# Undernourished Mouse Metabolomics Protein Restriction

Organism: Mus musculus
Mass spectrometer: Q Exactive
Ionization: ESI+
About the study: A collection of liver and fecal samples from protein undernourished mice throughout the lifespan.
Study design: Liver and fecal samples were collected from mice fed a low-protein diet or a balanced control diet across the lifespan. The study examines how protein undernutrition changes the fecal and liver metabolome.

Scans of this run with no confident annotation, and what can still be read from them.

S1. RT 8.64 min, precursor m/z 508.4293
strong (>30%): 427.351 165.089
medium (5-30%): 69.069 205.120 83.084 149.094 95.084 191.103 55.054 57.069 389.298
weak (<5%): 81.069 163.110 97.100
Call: By mass alone: 57.069 C4H9+, 55.054 C4H7+.

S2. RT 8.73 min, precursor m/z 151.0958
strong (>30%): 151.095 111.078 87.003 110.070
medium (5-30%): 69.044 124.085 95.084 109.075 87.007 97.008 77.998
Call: Precursor loses HCN to 124.085.

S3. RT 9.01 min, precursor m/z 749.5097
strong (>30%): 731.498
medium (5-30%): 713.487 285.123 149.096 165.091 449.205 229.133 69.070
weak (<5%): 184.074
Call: Precursor loses H2O to 731.498, 2 H2O to 713.487. Ranked ion formulas (unconfirmed): C38H74N2O10P+ (score 0.82, explains 87%). Top candidate: [M+H]+ of C38H73N2O10P. If C38H74N2O10P+: fragment formulas: 731.498 C38H72N2O9P+, 713.487 C38H70N2O8P+, 449.205 C19H34N2O8P+, 285.123 C16H17N2O3+, 229.133 C14H17N2O+, 184.074 C5H15NO4P+, 165.091 C10H13O2+, 149.096 C10H13O+, 69.070 C5H9+.

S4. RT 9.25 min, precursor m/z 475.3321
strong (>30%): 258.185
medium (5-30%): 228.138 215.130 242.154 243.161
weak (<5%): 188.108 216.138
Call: Ranked ion formulas (unconfirmed): C31H43N2O2+ (score 0.44, explains 93%).
